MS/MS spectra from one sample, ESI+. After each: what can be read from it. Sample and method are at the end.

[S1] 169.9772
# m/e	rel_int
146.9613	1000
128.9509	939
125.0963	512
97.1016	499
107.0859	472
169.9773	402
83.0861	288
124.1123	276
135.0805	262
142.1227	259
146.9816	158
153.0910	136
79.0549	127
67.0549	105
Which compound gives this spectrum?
Reads as inorganic or metal-containing ion. This scan alone may not settle the call. Observed at 5.2 min.

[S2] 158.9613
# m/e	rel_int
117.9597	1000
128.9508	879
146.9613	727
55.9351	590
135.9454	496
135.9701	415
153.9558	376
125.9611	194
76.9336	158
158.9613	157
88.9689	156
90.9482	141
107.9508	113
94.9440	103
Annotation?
Reads as inorganic or metal-containing ion. Observed at 5.2 min.

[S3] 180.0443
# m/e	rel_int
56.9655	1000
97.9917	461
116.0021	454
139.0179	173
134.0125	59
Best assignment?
Likely calcium adduct ion: CaC6H10N3O+. Observed at 5.2 min.

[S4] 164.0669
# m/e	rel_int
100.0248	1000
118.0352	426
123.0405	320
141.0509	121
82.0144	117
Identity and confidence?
Likely magnesium adduct ion: MgC6H10N3O+. Observed at 5.3 min.

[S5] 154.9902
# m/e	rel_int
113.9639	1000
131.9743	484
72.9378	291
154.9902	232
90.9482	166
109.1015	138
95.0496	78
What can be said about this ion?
Reads as inorganic or metal-containing ion. Observed at 5.3 min.

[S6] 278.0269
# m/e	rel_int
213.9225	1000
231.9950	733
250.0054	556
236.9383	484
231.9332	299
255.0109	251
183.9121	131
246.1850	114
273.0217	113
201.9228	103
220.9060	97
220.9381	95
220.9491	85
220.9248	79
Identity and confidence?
Reads as inorganic or metal-containing ion. Observed at 5.3 min.

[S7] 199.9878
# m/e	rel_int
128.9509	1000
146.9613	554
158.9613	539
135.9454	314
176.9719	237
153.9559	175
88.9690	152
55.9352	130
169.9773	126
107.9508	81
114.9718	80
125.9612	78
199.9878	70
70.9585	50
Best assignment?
Reads as inorganic or metal-containing ion. Observed at 5.3 min.

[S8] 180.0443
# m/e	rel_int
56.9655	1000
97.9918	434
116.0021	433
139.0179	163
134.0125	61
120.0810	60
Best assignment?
Likely calcium adduct ion: CaC6H10N3O+. Observed at 5.3 min.

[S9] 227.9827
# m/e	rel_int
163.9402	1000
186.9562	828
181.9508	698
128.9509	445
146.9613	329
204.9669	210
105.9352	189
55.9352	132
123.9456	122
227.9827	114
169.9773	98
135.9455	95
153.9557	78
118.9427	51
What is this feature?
Reads as inorganic or metal-containing ion. Observed at 5.4 min.

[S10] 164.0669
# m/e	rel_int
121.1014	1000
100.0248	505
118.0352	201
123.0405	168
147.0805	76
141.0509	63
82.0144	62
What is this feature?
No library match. Formula: undetermined. Observed at 5.4 min.

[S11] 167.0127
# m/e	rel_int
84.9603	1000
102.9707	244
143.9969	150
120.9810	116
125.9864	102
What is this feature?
Reads as inorganic or metal-containing ion. Observed at 5.4 min.

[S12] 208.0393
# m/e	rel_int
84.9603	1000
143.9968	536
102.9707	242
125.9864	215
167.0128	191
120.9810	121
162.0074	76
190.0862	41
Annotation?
Likely calcium adduct ion: CaC7H10N3O2+. Observed at 5.4 min.

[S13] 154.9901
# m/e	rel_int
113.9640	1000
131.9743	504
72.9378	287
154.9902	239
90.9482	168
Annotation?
Reads as inorganic or metal-containing ion. Observed at 5.4 min.

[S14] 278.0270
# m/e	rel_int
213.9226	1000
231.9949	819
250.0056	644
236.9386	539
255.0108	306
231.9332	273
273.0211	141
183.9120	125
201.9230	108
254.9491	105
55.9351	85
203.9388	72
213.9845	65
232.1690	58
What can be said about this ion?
Reads as inorganic or metal-containing ion. Observed at 5.4 min.

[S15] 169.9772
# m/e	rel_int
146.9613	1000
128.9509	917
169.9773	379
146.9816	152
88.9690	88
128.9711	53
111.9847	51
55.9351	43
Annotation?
Reads as inorganic or metal-containing ion. Observed at 5.4 min.

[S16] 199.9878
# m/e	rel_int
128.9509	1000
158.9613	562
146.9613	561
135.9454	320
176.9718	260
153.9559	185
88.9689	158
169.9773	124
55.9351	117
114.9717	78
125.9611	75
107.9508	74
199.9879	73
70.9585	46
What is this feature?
Reads as inorganic or metal-containing ion. Observed at 5.4 min.

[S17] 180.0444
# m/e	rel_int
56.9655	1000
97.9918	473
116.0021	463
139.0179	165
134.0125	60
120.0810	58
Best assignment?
Likely calcium adduct ion: CaC6H10N3O+. Observed at 5.5 min.

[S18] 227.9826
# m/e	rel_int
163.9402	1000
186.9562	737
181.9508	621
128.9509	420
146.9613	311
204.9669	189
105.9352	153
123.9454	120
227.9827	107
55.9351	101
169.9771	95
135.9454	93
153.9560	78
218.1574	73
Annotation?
Reads as inorganic or metal-containing ion. Observed at 5.5 min.

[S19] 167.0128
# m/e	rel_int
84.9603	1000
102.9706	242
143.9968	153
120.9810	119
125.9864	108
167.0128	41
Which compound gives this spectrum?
Reads as inorganic or metal-containing ion. Observed at 5.5 min.

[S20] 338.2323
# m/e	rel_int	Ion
320.2217	1000	C19H30NO3+ (loss of H2O)
320.1489	369
288.1226	342
217.9775	219
338.2319	201	precursor
288.1956	169	C18H26NO2+ (loss of CH6O2)
306.2064	94	C18H28NO3+ (loss of CH4O)
192.0654	64
260.1285	49
Annotation?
Ion C19H32NO4+, likely [M+H]+ of C19H31NO4; structure open. Observed at 5.5 min.

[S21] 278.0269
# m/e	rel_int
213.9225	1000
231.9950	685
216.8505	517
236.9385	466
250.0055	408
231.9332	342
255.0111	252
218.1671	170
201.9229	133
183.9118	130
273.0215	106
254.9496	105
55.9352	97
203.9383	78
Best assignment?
Reads as inorganic or metal-containing ion. Observed at 5.5 min.

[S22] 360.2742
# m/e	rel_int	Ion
60.0451	1000	C2H6NO+
360.2748	436	precursor
220.9164	278
187.1326	267	C10H19O3+ (loss of C9H19NO2)
220.9458	232
173.1172	214	C9H17O3+ (loss of C10H21NO2)
220.9568	158
220.9341	151
155.1066	135	C9H15O2+
160.1332	133	C8H18NO2+
314.1748	131
225.1484	108
301.6937	100
246.1700	84	C12H24NO4+ (loss of C7H14O)
Annotation?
Ion C19H38NO5+, likely [M+H]+ of C19H37NO5; structure open. Observed at 5.5 min.

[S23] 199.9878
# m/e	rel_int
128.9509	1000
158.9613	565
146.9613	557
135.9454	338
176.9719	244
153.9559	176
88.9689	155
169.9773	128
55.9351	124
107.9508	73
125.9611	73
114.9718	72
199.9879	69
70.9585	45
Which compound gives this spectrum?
Reads as inorganic or metal-containing ion. Observed at 5.5 min.

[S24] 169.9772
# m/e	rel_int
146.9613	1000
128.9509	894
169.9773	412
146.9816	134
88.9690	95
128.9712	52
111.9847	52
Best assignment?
Reads as inorganic or metal-containing ion. Observed at 5.5 min.

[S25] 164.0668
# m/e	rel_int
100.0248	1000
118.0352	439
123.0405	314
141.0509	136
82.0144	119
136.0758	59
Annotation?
Likely magnesium adduct ion: MgC6H10N3O+. Observed at 5.6 min.

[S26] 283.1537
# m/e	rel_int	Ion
115.1232	1000
265.1432	397	C15H21O4+ (loss of H2O)
223.1327	296	C13H19O3+ (loss of C2H4O2)
247.1327	221	C15H19O3+ (loss of 2 H2O)
99.0445	164	C5H7O2+ (loss of C10H16O3)
283.1534	146	precursor
205.1225	111	C13H17O2+ (loss of C2H6O3)
101.0601	81	C5H9O2+ (loss of C10H14O3)
220.9091	67
220.9403	56
208.1460	42
151.1117	42	C10H15O+ (loss of C5H8O4)
137.0962	42	C9H13O+ (loss of C6H10O4)
Annotation?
Ion C15H23O5+, likely [M+H]+ of C15H22O5; structure open. Observed at 5.6 min.

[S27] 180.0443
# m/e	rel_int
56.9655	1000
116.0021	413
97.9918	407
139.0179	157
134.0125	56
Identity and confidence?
Likely calcium adduct ion: CaC6H10N3O+. Observed at 5.6 min.

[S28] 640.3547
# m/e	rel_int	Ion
136.0618	1000	C5H6N5+
478.3024	799
640.3550	346	precursor
217.0067	92
217.0201	72
386.2561	61	C21H32N5O2+
325.2376	41	C19H33O4+
What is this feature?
Tentative composition C30H50N5O10+. Observed at 5.6 min.

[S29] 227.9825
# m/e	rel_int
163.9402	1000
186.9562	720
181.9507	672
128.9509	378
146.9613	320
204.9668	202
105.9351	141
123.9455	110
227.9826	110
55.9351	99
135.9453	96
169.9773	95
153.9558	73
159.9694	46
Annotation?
Reads as inorganic or metal-containing ion. Observed at 5.6 min.

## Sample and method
Organism listed for the study: Synechococcus and Environmental
MS platform: Q-Exactive HF
Preparation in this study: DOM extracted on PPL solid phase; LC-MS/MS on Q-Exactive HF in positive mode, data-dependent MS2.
Method: Q-Exactive HF, positive mode, MS2
Project: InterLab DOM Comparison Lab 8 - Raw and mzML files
Keywords: InterLab DOM Samples
Repository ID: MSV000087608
